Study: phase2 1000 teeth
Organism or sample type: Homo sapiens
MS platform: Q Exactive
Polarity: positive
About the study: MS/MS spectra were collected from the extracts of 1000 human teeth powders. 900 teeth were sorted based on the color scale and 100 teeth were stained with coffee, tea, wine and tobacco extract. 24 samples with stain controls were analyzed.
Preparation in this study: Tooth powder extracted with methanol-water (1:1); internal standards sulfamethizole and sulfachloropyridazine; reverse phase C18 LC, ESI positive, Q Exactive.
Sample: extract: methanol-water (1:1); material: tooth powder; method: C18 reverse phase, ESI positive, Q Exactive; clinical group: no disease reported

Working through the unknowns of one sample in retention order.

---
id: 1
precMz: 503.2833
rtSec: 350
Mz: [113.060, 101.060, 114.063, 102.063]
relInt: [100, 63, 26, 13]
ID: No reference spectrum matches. No confident formula. Low-mass fragments fit 113.060 C6H9O2+, 101.060 C5H9O2+.

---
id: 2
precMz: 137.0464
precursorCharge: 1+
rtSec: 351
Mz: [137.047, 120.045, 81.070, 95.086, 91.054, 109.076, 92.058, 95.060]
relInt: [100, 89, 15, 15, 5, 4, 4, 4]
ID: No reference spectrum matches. No confident formula. Low-mass fragments fit 91.054 C7H7+.

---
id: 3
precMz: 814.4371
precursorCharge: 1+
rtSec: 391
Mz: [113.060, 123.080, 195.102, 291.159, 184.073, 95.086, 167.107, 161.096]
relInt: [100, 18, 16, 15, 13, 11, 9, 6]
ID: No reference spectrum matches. No confident formula. Low-mass fragments fit 123.080 C8H11O+, 113.060 C6H9O2+, 95.086 C7H11+.

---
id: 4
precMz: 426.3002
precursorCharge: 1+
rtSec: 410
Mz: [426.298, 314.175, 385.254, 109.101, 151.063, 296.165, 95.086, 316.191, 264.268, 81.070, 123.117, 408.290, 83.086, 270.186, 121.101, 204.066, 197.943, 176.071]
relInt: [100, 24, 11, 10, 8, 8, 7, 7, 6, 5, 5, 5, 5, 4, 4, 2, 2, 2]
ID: Best ion formula, uncertain: C27H40NO3+. Estimated probability 0.76.
